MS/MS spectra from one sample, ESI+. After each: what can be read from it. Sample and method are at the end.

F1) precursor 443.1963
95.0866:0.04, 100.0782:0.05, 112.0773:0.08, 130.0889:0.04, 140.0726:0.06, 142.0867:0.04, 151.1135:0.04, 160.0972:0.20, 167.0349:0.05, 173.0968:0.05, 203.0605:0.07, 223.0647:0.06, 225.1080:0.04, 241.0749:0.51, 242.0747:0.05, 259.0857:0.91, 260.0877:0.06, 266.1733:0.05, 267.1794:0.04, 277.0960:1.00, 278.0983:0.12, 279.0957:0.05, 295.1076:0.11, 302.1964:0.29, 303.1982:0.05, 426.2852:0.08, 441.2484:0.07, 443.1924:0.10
Small ions: 140.0726 C7H10NO2+, 112.0773 C6H10NO+. tR 4.0 min.

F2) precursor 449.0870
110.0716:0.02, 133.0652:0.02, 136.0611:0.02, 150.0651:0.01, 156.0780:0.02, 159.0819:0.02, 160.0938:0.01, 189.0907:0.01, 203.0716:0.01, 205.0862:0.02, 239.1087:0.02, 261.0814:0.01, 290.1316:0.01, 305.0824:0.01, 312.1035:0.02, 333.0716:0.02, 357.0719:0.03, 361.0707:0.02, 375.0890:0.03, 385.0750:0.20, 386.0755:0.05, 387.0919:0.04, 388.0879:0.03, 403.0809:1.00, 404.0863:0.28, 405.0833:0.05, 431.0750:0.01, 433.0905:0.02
Tentative composition C24H17O9+. This scan alone may not settle the call. tR 4.1 min.

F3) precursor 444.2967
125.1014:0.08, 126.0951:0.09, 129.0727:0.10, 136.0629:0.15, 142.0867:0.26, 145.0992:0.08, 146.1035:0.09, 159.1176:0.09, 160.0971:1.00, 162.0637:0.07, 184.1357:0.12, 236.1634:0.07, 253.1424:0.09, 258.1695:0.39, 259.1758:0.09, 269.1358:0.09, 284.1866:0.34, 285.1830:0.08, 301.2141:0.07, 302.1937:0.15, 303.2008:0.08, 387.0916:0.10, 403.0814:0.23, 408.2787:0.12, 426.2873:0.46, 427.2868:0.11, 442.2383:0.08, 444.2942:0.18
Tentative composition C23H42NO7+. Estimated probability 0.57. tR 4.1 min.
Possible structures for C23H38O7 [M+NH4]+ (probability): 0.05 Prostaglandin D2-1-glyceryl ester, CCCCCC(O)C=CC1C(=O)CC(O)C1CC=CCCCC(=O)OCC(O)CO; 0.05 2-glyceryl-prostaglandin D2, CCCCCC(O)C=CC1C(=O)CC(O)C1CC=CCCCC(=O)OC(CO)CO; 0.90 none of these
Annotated peaks: 142.0867: C7H12NO2+; 159.1176: C12H15+; 160.0971: C7H14NO3+; 184.1357: C10H18NO2+; 284.1866: C15H26NO4+ loss of C8H16O3; 408.2787: C23H38NO5+ loss of 2 H2O; 426.2873: C23H40NO6+ loss of H2O; 444.2942: C23H42NO7+ (precursor)

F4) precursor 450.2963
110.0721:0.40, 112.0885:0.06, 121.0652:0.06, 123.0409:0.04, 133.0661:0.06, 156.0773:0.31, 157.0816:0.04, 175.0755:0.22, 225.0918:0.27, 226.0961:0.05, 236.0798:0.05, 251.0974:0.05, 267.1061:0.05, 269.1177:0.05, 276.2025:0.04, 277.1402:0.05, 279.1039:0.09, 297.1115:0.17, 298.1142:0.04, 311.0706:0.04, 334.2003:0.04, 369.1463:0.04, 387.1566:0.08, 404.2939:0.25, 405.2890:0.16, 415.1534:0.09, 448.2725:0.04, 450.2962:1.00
Tentative composition C24H40N3O5+. This scan alone may not settle the call. Estimated probability 0.87. tR 4.2 min.
Annotated peaks: 110.0721: C5H8N3+; 112.0885: C5H10N3+; 121.0652: C8H9O+; 133.0661: C9H9O+; 156.0773: C6H10N3O2+; 225.0918: C15H13O2+; 236.0798: C11H12N2O4+•; 404.2939: C23H38N3O3+ loss of CH2O2; 450.2962: C24H40N3O5+ (precursor)

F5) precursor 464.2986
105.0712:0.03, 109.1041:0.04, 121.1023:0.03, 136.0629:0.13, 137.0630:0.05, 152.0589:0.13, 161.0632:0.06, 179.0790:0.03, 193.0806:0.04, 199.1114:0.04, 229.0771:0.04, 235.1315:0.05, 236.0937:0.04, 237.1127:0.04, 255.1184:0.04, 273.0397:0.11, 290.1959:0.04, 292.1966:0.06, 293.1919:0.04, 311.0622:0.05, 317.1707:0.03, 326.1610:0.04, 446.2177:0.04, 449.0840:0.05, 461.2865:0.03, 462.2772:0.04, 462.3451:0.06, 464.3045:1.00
Small ions: 121.1023 C9H13+, 105.0712 C8H9+. tR 4.3 min.

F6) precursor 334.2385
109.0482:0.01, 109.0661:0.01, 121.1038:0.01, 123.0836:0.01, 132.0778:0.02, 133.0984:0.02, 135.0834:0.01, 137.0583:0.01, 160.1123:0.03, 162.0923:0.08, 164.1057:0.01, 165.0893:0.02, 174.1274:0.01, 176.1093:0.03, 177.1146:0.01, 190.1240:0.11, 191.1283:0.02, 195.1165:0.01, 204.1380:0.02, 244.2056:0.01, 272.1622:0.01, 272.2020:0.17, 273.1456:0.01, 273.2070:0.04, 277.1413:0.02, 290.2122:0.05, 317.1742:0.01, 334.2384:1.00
Ion C20H32NO3+, likely [M+H]+ of C20H31NO3; structure open. Estimated probability 0.83. tR 4.3 min.
Annotated peaks: 109.0661: C7H9O+; 160.1123: C11H14N+ loss of C9H18O3; 162.0923: C10H12NO+ loss of C10H20O2; 176.1093: C11H14NO+ loss of C9H18O2; 190.1240: C12H16NO+ loss of C8H16O2; 272.2020: C18H26NO+ loss of C2H6O2; 290.2122: C18H28NO2+ loss of C2H4O; 334.2384: C20H32NO3+ (precursor)

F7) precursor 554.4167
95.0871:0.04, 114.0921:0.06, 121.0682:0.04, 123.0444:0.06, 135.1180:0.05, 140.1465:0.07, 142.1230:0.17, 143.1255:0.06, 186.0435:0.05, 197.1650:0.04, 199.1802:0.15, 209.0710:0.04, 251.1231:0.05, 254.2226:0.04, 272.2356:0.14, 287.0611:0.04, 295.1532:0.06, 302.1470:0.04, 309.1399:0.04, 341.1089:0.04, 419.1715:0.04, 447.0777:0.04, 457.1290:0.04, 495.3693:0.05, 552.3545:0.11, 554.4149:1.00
Small ions: 135.1180 C10H15+, 95.0871 C7H11+. tR 4.3 min.

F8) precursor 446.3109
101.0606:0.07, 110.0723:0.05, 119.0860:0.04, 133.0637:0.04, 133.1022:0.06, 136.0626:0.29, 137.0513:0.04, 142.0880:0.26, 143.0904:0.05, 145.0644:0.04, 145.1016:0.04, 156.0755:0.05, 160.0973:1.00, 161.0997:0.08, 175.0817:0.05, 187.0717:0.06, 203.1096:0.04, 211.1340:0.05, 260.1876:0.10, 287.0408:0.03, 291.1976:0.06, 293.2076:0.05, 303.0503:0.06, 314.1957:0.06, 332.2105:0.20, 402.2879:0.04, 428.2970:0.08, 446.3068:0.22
Small ions: 142.0880 C7H12NO2+, 133.1022 C10H13+. tR 4.3 min.

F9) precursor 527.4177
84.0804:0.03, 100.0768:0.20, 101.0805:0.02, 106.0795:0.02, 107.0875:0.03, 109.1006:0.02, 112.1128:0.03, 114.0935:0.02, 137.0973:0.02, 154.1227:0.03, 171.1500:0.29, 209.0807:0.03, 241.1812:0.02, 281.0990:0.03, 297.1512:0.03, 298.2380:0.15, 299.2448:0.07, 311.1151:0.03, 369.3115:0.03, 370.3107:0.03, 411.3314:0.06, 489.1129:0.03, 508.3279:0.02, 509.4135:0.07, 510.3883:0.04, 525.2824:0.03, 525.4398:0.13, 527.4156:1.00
Candidate ion formulas, none certain: C28H55N4O5+ (60% of fragment height). Small ions: 112.1128 C7H14N+, 100.0768 C5H10NO+, 84.0804 C5H10N+. tR 4.4 min.

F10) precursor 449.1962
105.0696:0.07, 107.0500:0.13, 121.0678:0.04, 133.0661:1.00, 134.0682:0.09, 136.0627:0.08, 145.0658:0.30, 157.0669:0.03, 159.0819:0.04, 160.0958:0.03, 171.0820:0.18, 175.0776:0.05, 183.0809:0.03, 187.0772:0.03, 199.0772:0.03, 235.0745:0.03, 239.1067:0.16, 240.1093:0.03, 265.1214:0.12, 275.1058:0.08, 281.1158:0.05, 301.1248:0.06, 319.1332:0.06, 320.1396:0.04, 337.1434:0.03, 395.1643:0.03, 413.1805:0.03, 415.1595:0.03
Ion C27H29O6+, likely [M+H]+ of C27H28O6; structure open. Estimated probability 0.87. tR 4.4 min.
Annotated peaks: 105.0696: C8H9+; 107.0500: C7H7O+; 133.0661: C9H9O+; 145.0658: C10H9O+; 159.0819: C11H11O+; 171.0820: C12H11O+; 175.0776: C11H11O2+; 301.1248: C21H17O2+ loss of C6H12O4; 319.1332: C21H19O3+ loss of C6H10O3

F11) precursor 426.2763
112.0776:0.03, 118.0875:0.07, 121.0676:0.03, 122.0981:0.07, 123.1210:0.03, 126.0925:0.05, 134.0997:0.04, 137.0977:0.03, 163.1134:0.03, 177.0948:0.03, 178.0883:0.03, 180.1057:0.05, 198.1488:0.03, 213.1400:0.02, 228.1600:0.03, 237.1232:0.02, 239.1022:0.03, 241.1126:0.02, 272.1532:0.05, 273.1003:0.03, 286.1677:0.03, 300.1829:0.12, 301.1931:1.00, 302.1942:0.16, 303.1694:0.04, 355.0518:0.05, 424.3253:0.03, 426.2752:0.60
Small ions: 122.0981 C8H12N+, 118.0875 C5H12NO2+. tR 4.5 min.

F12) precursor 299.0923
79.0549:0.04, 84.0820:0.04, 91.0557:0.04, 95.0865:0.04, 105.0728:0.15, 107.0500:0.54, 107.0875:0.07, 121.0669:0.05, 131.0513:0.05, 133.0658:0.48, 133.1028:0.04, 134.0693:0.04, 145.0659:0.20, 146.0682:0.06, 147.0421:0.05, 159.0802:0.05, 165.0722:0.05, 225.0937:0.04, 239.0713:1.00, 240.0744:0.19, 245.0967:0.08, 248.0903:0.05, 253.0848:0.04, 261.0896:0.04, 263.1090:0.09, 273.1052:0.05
Ion C17H15O5+, likely [M+H]+ of C17H14O5; structure open. This scan alone may not settle the call. Estimated probability 0.74. tR 4.5 min.
Annotated peaks: 107.0500: C7H7O+ loss of C10H8O4; 133.0658: C9H9O+ loss of C8H6O4; 145.0659: C10H9O+ loss of C7H6O4; 165.0722: C13H9+ loss of C4H6O5; 239.0713: C15H11O3+ loss of C2H4O2

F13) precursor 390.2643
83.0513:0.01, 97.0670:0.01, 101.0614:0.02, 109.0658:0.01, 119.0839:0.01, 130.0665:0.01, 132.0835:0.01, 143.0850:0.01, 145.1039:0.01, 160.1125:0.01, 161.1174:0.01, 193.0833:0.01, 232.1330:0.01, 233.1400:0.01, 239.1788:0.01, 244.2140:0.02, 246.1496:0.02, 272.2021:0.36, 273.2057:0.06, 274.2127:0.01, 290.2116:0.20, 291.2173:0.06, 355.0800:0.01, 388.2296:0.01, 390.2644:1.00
Tentative composition C23H36NO4+. This scan alone may not settle the call. Estimated probability 0.87. tR 4.5 min.
Annotated peaks: 101.0614: C5H9O2+; 246.1496: C15H20NO2+ loss of C8H16O2; 272.2021: C18H26NO+ loss of C5H10O3; 290.2116: C18H28NO2+ loss of C5H8O2; 390.2644: C23H36NO4+ (precursor)

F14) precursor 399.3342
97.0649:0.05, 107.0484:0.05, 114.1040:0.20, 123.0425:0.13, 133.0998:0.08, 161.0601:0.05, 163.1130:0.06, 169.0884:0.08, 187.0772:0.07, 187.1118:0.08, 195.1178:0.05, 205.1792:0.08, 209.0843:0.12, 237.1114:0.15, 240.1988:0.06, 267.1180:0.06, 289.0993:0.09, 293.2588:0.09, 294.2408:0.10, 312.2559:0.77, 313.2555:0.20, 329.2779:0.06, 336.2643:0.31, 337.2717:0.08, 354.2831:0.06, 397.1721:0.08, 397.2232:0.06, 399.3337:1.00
Tentative composition C21H43N4O3+. This scan alone may not settle the call. Estimated probability 0.73. tR 4.5 min.
Annotated peaks: 97.0649: C6H9O+; 114.1040: C5H12N3+; 161.0601: C10H9O2+; 163.1130: C11H15O+; 187.0772: C12H11O2+; 195.1178: C15H15+; 240.1988: C14H26NO2+ loss of C7H17N3O; 293.2588: C13H33N4O3+ loss of C8H10; 312.2559: C18H34NO3+ loss of C3H9N3; 313.2555: C20H31N3+•; 399.3337: C21H43N4O3+ (precursor)

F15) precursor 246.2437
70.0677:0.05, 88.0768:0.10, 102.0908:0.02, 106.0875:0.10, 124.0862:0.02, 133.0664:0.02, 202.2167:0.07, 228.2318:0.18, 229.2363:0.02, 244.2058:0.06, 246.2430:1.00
Ion formula C14H32NO2+; adduct and structure open. This scan alone may not settle the call. tR 4.6 min.

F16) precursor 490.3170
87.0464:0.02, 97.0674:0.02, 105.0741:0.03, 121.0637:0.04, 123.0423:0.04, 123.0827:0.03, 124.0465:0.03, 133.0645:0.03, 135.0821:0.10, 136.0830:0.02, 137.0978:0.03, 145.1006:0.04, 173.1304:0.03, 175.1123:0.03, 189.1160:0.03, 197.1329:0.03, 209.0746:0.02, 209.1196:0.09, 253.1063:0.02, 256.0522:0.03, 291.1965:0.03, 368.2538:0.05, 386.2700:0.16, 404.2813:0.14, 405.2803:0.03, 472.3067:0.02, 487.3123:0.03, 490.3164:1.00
Tentative composition C28H44NO6+. This scan alone may not settle the call. Estimated probability 0.79. tR 4.8 min.
Annotated peaks: 135.0821: C9H11O+; 137.0978: C9H13O+; 175.1123: C12H15O+; 189.1160: C12H15NO+•; 197.1329: C15H17+; 209.1196: C12H17O3+; 291.1965: C18H27O3+ loss of C10H17NO3; 386.2700: C24H36NO3+ loss of C4H8O3; 404.2813: C24H38NO4+ loss of C4H6O2; 472.3067: C28H42NO5+ loss of H2O; 490.3164: C28H44NO6+ (precursor)

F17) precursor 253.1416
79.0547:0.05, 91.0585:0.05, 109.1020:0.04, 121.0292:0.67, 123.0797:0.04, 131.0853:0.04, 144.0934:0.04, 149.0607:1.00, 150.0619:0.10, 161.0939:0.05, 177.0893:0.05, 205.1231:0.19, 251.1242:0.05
Ion formula C12H22NaO4+; adduct and structure open. This ion alone may not settle the call. tR 4.8 min.

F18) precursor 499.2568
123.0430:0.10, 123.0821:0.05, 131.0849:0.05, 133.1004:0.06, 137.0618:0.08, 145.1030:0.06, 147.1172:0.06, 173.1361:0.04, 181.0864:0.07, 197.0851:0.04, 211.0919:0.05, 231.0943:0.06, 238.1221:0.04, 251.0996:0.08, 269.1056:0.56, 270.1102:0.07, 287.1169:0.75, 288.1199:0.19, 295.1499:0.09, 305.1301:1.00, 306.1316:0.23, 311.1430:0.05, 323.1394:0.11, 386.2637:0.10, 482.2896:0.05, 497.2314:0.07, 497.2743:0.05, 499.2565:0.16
Small ions: 145.1030 C11H13+. tR 4.8 min.

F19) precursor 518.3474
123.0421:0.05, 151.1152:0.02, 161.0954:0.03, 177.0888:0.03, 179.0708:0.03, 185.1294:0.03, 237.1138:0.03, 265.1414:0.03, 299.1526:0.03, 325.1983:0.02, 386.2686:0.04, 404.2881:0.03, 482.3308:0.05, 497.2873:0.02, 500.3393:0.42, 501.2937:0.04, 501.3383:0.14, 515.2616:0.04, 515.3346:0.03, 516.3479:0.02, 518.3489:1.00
Tentative composition C28H49NNaO6+. Estimated probability 0.60. tR 5.2 min.
Annotated peaks: 161.0954: C9H14NaO+; 177.0888: C9H14NaO2+; 179.0708: C10H11O3+; 265.1414: C13H22NaO4+; 299.1526: C15H23O6+; 386.2686: C22H37NNaO3+ loss of C6H12O3; 500.3393: C28H47NNaO5+ loss of H2O; 518.3489: C28H49NNaO6+ (precursor)

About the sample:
Organism or sample type: Ceratotherium simum simum
Instrument: maXis
Study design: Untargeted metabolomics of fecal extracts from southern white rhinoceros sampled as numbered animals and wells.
Material: feces
Method: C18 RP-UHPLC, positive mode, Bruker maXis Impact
Extract: methanol
Dataset: SD Zoo - TheWilds - Maxis
